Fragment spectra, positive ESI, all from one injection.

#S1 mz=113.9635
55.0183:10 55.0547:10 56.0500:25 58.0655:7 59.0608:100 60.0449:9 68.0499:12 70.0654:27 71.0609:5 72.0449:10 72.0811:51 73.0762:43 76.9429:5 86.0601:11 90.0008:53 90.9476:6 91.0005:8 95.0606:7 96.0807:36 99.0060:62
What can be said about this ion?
Formula: undetermined. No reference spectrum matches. Retention time: 561 s.

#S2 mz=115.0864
56.0500:26[C3H6N+ loss of C2H5NO] 59.0608:48[C2H7N2+ loss of C3H4O] 60.0448:14[C2H6NO+ loss of C3H5N] 70.0654:19[C4H8N+ loss of CH3NO] 72.0810:16[C4H10N+ loss of HNCO] 73.0763:100[C3H9N2+ loss of C2H2O] 74.0602:14[C3H8NO+ loss of C2H3N] 74.0964:4 115.0866:14[precursor]
Best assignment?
Ion C5H11N2O+, likely [M+H]+ of C5H10N2O; structure open. Confidence 0.89. Retention time: 561 s.
Chance of each structure for C5H10N2O [M+H]+: N-(1-aminopropylidene)acetamide, CCC(N)=NC(C)=O: 0.08; N-ethanimidoyl-N-methylacetamide, CC(=N)N(C)C(C)=O: 0.05; other: 0.87

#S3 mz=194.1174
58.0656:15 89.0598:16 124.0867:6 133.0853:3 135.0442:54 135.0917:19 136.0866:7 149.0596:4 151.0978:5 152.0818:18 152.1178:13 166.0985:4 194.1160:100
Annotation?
Precursor loses C3H9N to 135.0442. Fragments with one fitting formula: 152.1178 C8H14N3+, 152.0818 C7H10N3O+, 151.0978 C7H11N4+, 136.0866 C7H10N3+, 135.0917 C8H11N2+, 124.0867 C6H10N3+, 89.0598 C4H9O2+, 58.0656 C3H8N+. Often a marker: 89.0598 (polyethylene glycol unit); isomers are possible. Formula: undetermined. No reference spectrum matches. Retention time: 559 s.

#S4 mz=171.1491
59.0608:16[C2H7N2+ loss of C7H12O] 72.0446:50[C3H6NO+ loss of C6H13N] 83.0857:7[C6H11+ loss of C3H8N2O] 89.0710:72[C3H9N2O+ loss of C6H10] 101.0712:3[C4H9N2O+ loss of C5H10] 130.0612:11 149.9367:3 171.1491:100[precursor]
Annotation?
Ion C9H19N2O+, likely [M+H]+ of C9H18N2O; structure open. Confidence 0.88. Retention time: 559 s.
Chance of each structure for C9H18N2O [M+H]+: 3-Cyclohexyl-1,1-dimethylurea, CN(C)C(=O)NC1CCCCC1: 0.27; other: 0.73

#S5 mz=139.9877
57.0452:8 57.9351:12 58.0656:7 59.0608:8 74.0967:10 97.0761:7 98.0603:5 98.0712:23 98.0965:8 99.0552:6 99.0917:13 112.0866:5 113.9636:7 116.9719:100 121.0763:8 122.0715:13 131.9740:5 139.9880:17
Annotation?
Likely nickel adduct ion: NiC4H6N2+. Confidence 0.60. Retention time: 564 s.

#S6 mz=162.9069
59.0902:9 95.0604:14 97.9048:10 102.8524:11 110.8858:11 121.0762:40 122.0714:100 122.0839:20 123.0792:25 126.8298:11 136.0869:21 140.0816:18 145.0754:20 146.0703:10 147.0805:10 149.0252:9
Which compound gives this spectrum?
Formula: undetermined. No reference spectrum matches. Retention time: 562 s.

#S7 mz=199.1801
57.0615:5 74.0967:100[C4H12N+ loss of C7H11NO] 79.9475:6 90.9765:67 100.0758:15[C5H10NO+ loss of C6H13N] 112.0733:6 148.9768:8 158.1540:38[C9H20NO+ loss of C2H3N] 199.1803:42[precursor]
Annotation?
Ion formula probably C11H23N2O+. Confidence 0.61. Retention time: 560 s.

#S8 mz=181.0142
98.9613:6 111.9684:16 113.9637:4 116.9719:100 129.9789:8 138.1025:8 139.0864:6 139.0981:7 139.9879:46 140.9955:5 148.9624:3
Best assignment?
Likely nickel adduct ion: NiC6H9N3+. Confidence 0.54. Retention time: 569 s.

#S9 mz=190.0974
121.9572:12 123.9720:17 148.0868:53[C8H10N3+ loss of C2H2O] 149.0821:13 172.0871:35[C10H10N3+ loss of H2O] 173.0825:16 185.1181:11 190.0969:100[precursor]
Best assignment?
Ion C10H12N3O+, likely [M+H]+ of C10H11N3O; structure open. Confidence 0.89. Retention time: 567 s.

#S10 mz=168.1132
59.0608:28[C2H7N2+ loss of C6H7NO] 68.0496:6[C4H6N+ loss of C4H8N2O] 84.0559:7[C3H6N3+ loss of C5H8O] 85.0398:7[C3H5N2O+ loss of C5H9N] 85.0762:8[C4H9N2+ loss of C4H5NO] 86.0601:27[C4H8NO+ loss of C4H6N2] 97.0761:7[C5H9N2+ loss of C3H5NO] 109.0762:73[C6H9N2+ loss of C2H5NO] 110.0600:11[C6H8NO+ loss of C2H6N2] 124.0868:25[C6H10N3+ loss of C2H4O] 125.0824:100 125.0906:15 126.0667:46[C5H8N3O+ loss of C3H6] 126.0772:33 126.0854:13 126.1023:44[C6H12N3+ loss of C2H2O] 127.0870:31[C6H11N2O+ loss of C2H3N] 133.0644:8 150.0666:11 150.1022:11[C8H12N3+ loss of H2O] 168.1125:69[precursor]
Which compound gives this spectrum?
The ion is C8H14N3O+. Confidence 0.96. Retention time: 567 s.

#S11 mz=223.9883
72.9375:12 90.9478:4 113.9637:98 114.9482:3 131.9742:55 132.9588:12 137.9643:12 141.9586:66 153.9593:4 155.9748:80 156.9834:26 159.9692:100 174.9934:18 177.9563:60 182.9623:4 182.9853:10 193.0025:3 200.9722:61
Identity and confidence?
Likely inorganic or metal-containing ion. Confidence 0.80. Retention time: 558 s.

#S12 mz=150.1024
67.0294:2[C3H3N2+ loss of C5H9N] 68.0498:12[C4H6N+ loss of C4H6N2] 69.0449:1[C3H5N2+ loss of C5H7N] 82.0655:2[C5H8N+ loss of C3H4N2] 83.0605:1[C4H7N2+ loss of C4H5N] 87.0041:30 91.0543:10[C7H7+ loss of CH5N3] 93.0446:2[C5H5N2+ loss of C3H7N] 96.0093:3 109.0761:31[C6H9N2+ loss of C2H3N] 110.0204:2 110.0601:9 110.0713:3[C5H8N3+ loss of C3H4] 110.0840:20 113.9634:7 123.0912:2[C7H11N2+ loss of HCN] 131.9743:5 132.0807:1 133.0759:16[C8H9N2+ loss of NH3] 134.0615:2 134.0710:12[C7H8N3+ loss of CH4] 150.1024:100[precursor]
Identity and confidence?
Ion formula probably C8H12N3+. Confidence 0.78. Retention time: 563 s.

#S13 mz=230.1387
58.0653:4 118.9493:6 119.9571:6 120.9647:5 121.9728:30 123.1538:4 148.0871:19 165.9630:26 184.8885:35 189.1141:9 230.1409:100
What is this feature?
Fragments with one fitting formula: 148.0871 C8H10N3+, 58.0653 C3H8N+. Formula: undetermined. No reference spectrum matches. Retention time: 557 s.

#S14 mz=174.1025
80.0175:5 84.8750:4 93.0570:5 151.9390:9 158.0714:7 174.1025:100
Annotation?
Ion formula probably C10H12N3+. A better scan would help confirm this. Retention time: 564 s.

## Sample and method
Sample origin: Rattus norvegicus
MS platform: maXis
Method: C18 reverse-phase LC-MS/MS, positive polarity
Material: feces
Project: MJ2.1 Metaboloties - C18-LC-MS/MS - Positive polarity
